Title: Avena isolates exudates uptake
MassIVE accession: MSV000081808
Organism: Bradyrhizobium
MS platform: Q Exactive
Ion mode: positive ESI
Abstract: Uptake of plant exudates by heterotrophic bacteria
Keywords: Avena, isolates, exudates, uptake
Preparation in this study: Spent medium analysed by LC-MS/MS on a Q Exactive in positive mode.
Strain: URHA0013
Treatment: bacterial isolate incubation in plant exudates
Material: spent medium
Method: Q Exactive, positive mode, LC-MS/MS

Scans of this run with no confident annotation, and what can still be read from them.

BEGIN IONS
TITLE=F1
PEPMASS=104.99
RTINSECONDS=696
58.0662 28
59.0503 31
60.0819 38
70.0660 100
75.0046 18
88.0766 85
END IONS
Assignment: Not annotated.

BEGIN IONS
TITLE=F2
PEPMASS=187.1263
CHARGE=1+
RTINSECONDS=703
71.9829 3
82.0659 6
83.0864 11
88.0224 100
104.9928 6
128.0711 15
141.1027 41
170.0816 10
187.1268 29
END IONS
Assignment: Small ions: 83.0864 C6H11+, 82.0659 C5H8N+.

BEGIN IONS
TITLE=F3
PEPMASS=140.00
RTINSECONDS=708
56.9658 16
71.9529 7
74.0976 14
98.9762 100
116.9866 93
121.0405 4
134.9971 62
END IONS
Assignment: Reads as inorganic or metal-containing ion.

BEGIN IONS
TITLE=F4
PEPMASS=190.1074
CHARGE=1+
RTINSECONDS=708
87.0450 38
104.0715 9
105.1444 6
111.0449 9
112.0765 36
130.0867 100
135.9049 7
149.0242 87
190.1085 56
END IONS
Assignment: Small ions: 104.0715 C4H10NO2+, 87.0450 C4H7O2+.

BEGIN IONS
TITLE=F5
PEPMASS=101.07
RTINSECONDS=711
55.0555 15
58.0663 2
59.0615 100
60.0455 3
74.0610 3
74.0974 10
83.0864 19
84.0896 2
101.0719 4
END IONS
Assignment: Small ions: 59.0615 C2H7N2+.

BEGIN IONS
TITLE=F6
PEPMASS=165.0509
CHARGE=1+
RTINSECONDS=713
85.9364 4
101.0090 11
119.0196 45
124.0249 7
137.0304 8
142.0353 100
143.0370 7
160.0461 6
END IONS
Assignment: Reads as magnesium adduct ion (MgC6H9N2O2+).

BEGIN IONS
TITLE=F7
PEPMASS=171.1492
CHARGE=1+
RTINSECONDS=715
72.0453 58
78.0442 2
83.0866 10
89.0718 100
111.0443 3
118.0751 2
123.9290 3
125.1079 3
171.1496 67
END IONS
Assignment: Small ions: 89.0718 C3H9N2O+, 83.0866 C6H11+, 72.0453 C3H6NO+.

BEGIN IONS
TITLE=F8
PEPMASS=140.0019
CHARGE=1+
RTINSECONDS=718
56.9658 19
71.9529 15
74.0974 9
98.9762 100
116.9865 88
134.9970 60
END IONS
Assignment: Reads as inorganic or metal-containing ion.

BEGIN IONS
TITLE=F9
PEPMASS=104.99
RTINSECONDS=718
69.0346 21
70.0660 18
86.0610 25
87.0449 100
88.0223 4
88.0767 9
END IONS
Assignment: Unassigned.

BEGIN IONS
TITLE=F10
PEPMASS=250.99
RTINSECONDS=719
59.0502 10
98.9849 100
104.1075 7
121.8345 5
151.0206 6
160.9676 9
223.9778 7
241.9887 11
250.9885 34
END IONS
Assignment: Reads as inorganic or metal-containing ion.

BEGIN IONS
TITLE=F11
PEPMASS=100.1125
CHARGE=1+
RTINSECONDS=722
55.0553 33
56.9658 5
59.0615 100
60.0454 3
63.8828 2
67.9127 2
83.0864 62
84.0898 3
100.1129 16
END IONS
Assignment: Small ions: 83.0864 C6H11+, 55.0553 C4H7+.

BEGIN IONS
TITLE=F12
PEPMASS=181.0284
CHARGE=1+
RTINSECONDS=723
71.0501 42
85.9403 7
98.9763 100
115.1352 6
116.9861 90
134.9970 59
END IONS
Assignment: Reads as calcium adduct ion (CaC9H10Na+).

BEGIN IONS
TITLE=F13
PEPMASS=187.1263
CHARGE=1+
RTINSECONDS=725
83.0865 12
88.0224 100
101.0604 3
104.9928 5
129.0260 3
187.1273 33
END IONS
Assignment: Small ions: 83.0865 C6H11+.

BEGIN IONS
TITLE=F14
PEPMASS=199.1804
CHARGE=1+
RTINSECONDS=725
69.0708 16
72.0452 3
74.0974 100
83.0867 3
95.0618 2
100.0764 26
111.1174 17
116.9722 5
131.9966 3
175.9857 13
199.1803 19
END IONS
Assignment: Small ions: 111.1174 C8H15+, 74.0974 C4H12N+, 69.0708 C5H9+.

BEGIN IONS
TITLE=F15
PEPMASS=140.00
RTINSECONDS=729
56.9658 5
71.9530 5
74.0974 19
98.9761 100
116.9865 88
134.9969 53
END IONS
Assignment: Reads as inorganic or metal-containing ion.

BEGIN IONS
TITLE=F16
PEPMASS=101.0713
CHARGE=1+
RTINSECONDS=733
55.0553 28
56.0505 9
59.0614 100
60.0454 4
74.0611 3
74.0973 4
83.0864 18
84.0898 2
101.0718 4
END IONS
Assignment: Small ions: 59.0614 C2H7N2+, 56.0505 C3H6N+, 55.0553 C4H7+.

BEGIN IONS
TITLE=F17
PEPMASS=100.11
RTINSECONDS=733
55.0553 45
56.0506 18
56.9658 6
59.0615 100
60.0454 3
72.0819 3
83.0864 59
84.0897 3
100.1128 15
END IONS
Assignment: Not annotated.

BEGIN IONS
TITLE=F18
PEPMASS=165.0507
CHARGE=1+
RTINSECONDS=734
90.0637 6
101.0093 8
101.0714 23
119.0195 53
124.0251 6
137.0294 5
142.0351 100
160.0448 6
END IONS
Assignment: Reads as magnesium adduct ion (MgC6H9N2O2+).

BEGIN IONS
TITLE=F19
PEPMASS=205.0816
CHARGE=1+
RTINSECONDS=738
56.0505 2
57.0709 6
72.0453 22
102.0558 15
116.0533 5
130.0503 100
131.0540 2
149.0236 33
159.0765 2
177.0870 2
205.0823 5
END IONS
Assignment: Small ions: 130.0503 C5H8NO3+, 102.0558 C4H8NO2+, 72.0453 C3H6NO+.

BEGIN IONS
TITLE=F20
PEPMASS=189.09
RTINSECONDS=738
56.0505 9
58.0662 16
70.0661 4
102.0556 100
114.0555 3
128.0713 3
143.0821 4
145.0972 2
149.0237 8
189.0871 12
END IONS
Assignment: Small ions: 58.0662 C3H8N+, 56.0505 C3H6N+.

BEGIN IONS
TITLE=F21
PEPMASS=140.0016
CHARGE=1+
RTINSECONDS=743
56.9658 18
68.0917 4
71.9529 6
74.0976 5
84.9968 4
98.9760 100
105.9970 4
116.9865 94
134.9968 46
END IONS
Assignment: Reads as inorganic or metal-containing ion.

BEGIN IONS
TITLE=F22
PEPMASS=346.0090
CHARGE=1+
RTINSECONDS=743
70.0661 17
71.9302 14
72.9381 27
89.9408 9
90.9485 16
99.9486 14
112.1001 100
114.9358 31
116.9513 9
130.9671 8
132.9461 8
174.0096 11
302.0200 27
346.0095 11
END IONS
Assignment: Reads as iron adduct ion (FeC10H14N2O8+).

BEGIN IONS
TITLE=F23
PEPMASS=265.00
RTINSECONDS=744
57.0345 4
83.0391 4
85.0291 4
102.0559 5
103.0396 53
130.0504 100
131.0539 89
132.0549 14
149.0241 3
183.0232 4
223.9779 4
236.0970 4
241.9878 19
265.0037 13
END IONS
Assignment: Small ions: 103.0396 C4H7O3+.

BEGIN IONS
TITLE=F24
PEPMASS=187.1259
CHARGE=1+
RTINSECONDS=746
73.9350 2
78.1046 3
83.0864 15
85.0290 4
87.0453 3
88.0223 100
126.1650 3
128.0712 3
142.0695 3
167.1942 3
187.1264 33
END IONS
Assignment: Small ions: 83.0864 C6H11+.

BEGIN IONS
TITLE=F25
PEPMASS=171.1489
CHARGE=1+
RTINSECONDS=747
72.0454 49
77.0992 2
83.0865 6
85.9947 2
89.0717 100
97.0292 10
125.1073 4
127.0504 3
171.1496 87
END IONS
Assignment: Small ions: 89.0717 C3H9N2O+, 83.0865 C6H11+, 72.0454 C3H6NO+.

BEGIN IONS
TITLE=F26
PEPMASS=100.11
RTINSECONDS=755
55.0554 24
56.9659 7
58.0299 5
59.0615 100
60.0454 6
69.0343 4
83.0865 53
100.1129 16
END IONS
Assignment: Unknown.

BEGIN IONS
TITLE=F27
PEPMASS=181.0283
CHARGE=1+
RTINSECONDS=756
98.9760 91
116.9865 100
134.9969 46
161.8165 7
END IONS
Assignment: Reads as calcium adduct ion (CaC9H10Na+).

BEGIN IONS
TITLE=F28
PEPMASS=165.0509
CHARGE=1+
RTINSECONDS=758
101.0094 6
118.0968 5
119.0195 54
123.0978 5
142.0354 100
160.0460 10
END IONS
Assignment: Reads as magnesium adduct ion (MgC6H9N2O2+).

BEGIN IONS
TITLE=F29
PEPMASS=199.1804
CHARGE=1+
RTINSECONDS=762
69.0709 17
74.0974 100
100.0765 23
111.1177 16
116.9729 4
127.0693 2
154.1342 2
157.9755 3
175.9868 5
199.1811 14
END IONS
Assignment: Small ions: 111.1177 C8H15+, 100.0765 C5H10NO+, 74.0974 C4H12N+, 69.0709 C5H9+.
